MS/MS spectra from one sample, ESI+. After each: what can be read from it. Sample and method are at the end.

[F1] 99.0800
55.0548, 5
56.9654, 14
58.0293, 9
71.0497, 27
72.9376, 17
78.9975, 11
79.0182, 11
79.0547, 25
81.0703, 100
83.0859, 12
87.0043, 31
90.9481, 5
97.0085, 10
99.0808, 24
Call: Ion formula C6H11O+; adduct and structure open. Eluted at 0.2 min.

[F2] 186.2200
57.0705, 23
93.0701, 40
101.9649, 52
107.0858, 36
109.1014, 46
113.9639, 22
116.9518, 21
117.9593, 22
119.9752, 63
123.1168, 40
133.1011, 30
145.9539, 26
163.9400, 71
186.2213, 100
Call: Ion formula probably C12H28N+. Much of the strong signal is not assigned to this ion. Eluted at 0.3 min.

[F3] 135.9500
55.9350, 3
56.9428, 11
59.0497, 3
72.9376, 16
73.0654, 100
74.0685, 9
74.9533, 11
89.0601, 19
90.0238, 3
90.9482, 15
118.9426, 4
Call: Formula: undetermined. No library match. Eluted at 0.4 min.

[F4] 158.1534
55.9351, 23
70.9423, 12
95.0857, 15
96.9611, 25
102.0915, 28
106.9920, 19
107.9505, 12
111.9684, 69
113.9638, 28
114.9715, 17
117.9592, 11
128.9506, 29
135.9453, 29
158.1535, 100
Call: Ion formula probably C9H20NO+. Much of the strong signal is not assigned to this ion. Eluted at 0.6 min.

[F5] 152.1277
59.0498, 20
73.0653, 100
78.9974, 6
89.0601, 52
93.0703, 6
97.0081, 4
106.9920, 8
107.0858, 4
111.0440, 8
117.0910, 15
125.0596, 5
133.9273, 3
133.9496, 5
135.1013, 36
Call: Tentatively 2-(2-Ethoxyethoxy)ethanol, CCOCCOCCO or a related isomer (C6H14O3, [M+NH4]+). Likely class: Organooxygen compounds. Eluted at 0.7 min.
Ranked candidates for C6H14O3 [M+NH4]+: 2-(2-Ethoxyethoxy)ethanol, CCOCCOCCO 39%; not listed 61%
Peak formulas, by exact mass: 59.0498 C3H7O+ (C3H11NO2 lost); 73.0653 C4H9O+ (C2H9NO2 lost); 89.0601 C4H9O2+ (C2H9NO lost); 117.0910 C6H13O2+ (H2O + NH3 lost); 135.1013 C6H15O3+ (NH3 lost)

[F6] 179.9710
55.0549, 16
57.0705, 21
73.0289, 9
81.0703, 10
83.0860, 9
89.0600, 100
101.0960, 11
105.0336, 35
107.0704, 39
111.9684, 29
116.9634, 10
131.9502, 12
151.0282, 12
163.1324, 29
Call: Formula: undetermined. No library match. Eluted at 0.8 min.

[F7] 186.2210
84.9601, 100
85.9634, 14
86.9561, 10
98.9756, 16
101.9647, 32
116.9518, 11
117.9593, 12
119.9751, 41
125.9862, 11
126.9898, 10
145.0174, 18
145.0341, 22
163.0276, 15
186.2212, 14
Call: Ion formula probably C12H28N+. Much of the strong signal is not assigned to this ion. Eluted at 1.1 min.

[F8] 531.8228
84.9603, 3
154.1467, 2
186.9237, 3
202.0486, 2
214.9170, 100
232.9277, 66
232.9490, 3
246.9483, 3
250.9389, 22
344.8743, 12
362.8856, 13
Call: Reads as inorganic or metal-containing ion. Eluted at 1.2 min.

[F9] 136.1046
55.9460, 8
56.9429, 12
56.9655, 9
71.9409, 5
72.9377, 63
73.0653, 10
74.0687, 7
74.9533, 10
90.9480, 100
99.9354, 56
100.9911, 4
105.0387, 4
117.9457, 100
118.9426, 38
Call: Ion formula probably C6H15O3+. The selected precursor is its M+1 isotope peak. Eluted at 1.2 min.

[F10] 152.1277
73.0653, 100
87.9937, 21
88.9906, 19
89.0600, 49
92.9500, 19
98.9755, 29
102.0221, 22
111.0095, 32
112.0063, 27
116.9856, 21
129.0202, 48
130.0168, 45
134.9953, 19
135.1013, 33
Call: C6H18NO3+; most likely C6H14O3 as [M+NH4]+. No structure assigned. Much of the strong signal is not assigned to this ion. Eluted at 1.2 min.

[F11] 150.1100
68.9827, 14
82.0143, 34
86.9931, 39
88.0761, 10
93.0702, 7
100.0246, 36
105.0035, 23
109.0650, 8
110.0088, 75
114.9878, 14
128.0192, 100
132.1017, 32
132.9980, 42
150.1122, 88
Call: Formula: undetermined. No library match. Eluted at 1.2 min.

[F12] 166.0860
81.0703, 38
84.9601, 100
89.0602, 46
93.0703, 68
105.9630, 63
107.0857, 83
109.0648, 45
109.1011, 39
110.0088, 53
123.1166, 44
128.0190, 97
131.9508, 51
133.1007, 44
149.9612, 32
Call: Ion formula C9H12NO2+; adduct and structure open. Much of the strong signal is not assigned to this ion. Eluted at 1.4 min.

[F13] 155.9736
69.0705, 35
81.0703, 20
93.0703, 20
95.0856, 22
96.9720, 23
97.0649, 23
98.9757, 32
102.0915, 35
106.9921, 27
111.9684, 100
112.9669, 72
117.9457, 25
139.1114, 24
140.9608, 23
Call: Formula: undetermined. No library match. Eluted at 1.4 min.

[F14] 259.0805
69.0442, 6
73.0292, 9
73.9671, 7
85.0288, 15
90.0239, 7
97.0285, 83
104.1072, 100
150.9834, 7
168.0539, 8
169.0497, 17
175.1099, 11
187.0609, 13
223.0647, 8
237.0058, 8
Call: Ion formula C11H15O7+; adduct and structure open. A better scan would help confirm this. Eluted at 1.5 min.
Peak formulas, by exact mass: 73.0292 C3H5O2+; 85.0288 C4H5O2+; 97.0285 C5H5O2+; 169.0497 C8H9O4+ (C3H6O3 lost); 187.0609 C8H11O5+ (C3H4O2 lost)

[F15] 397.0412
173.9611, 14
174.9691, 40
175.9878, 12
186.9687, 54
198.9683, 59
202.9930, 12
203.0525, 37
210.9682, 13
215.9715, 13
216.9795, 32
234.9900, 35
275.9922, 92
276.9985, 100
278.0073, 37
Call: Mass differences fit C6H10O5 to 234.9900, C6H12O6 to 216.9795. Formula: undetermined. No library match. Eluted at 1.5 min.

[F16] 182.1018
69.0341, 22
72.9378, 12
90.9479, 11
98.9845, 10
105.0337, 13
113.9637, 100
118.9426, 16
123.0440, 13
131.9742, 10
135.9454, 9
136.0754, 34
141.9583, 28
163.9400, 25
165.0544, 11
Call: C6H16NO5+; most likely C6H12O5 as [M+NH4]+. No structure assigned. Much of the strong signal is not assigned to this ion. Eluted at 1.6 min.

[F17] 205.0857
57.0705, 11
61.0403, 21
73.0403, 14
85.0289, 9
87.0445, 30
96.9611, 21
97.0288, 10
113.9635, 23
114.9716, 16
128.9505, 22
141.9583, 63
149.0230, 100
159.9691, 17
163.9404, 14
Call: Likely Monobutyl phthalate, CCCCOC(=O)c1ccccc1C(=O)O (C12H14O4, [M+H-H2O]+). Much of the strong signal is not assigned to this ion. Eluted at 1.6 min.

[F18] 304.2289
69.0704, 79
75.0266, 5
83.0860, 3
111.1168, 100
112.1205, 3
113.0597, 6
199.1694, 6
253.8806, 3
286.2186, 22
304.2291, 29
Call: Mass differences fit H2O to 286.2186. Small ions: 111.1168 C8H15+, 69.0704 C5H9+. Tentative formulas, best first: C16H34NO2S+ 0.48. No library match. Eluted at 1.9 min.

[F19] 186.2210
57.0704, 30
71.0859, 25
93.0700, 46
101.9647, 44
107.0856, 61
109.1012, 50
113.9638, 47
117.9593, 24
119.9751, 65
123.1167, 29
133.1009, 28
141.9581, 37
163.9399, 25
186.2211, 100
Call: Ion formula probably C12H28N+. Much of the strong signal is not assigned to this ion. Eluted at 2.1 min.

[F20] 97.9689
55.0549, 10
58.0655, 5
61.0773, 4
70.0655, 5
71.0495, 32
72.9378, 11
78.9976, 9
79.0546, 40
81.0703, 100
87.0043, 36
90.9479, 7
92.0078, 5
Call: Formula: undetermined. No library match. Eluted at 2.4 min.

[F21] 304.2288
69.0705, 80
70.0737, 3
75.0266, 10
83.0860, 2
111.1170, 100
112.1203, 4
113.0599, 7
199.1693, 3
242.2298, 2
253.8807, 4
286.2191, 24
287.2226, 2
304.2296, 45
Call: Mass differences fit H2O to 286.2191. Small ions: 113.0599 C6H9O2+, 111.1170 C8H15+, 69.0705 C5H9+. Tentative formulas, best first: C16H34NO2S+ 0.41. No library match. Eluted at 2.6 min.

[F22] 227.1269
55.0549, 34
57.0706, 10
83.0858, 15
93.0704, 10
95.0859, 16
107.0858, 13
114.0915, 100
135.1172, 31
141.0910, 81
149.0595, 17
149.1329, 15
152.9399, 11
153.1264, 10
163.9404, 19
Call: C12H19O4+; most likely C12H18O4 as [M+H]+. No structure assigned. Eluted at 2.6 min.
Ranked candidates for C12H18O4 [M+H]+: Butane-1,4-diyl bis(2-methylprop-2-enoate), C=C(C)C(=O)OCCCCOC(=O)C(=C)C 12%; 1,3-Butyleneglycol dimethacrylate, C=C(C)C(=O)OCCC(C)OC(=O)C(=C)C 8%; 4-[(E)-but-2-enoyl]oxybutyl (E)-but-2-enoate, CC=CC(=O)OCCCCOC(=O)C=CC 5%; not listed 75%
Peak formulas, by exact mass: 55.0549 C4H7+; 57.0706 C4H9+; 83.0858 C6H11+; 93.0704 C7H9+; 95.0859 C7H11+; 107.0858 C8H11+; 135.1172 C10H15+ (C2H4O4 lost); 141.0910 C8H13O2+ (C4H6O2 lost); 149.0595 C9H9O2+ (C3H10O2 lost); 149.1329 C11H17+ (CH2O4 lost); 153.1264 C10H17O+ (C2H2O3 lost)

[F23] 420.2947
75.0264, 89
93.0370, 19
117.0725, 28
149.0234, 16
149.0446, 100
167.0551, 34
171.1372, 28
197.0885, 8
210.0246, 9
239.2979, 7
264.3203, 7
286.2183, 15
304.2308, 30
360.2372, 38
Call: Tentative formulas, best first: C22H46NO2S2+ 0.71. Top candidate: [M+H]+ of C22H45NO2S2. Under C22H46NO2S2+: peaks explained: 360.2372 C19H38NOS2+, 304.2308 C16H34NO2S+, 286.2183 C16H32NOS+, 171.1372 C10H19O2+, 167.0551 C6H15OS2+, 149.0446 C6H13S2+, 117.0725 C6H13S+, 93.0370 C3H9OS+, 75.0264 C3H7S+. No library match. Eluted at 2.6 min.

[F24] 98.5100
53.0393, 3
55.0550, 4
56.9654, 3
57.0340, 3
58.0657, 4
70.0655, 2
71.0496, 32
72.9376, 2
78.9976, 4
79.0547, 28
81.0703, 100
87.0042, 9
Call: Formula: undetermined. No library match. Eluted at 2.9 min.

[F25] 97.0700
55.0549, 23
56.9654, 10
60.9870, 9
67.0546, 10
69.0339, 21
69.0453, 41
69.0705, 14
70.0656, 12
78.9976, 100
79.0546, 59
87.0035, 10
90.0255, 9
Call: Formula: undetermined. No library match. Eluted at 3.0 min.

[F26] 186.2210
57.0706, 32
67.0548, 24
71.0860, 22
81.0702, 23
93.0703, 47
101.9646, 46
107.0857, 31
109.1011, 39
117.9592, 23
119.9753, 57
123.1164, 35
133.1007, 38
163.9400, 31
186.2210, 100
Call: Ion formula probably C12H28N+. Much of the strong signal is not assigned to this ion. Eluted at 3.0 min.

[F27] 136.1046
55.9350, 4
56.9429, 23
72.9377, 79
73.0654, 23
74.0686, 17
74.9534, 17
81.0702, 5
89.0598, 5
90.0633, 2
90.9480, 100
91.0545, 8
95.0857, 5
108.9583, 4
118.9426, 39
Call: Ion formula C6H15O3+; adduct and structure open. The selected precursor is its M+1 isotope peak. Eluted at 3.5 min.

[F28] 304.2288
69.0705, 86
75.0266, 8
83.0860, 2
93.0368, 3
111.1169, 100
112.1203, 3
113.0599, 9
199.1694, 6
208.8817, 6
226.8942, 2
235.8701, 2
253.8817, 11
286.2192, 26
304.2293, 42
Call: Mass differences fit H2O to 286.2192. Small ions: 113.0599 C6H9O2+, 111.1169 C8H15+, 69.0705 C5H9+. Tentative formulas, best first: C16H34NO2S+ 0.35. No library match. Eluted at 3.7 min.

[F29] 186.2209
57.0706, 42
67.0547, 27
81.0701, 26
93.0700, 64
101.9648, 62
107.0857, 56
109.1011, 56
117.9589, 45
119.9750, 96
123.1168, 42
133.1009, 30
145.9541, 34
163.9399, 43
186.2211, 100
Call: Ion formula probably C12H28N+. Much of the strong signal is not assigned to this ion. Eluted at 3.9 min.

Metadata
The study covers: Bacteria, Fungi
Instrument: Q Exactive Plus
Material: building material coupon swab
Setting: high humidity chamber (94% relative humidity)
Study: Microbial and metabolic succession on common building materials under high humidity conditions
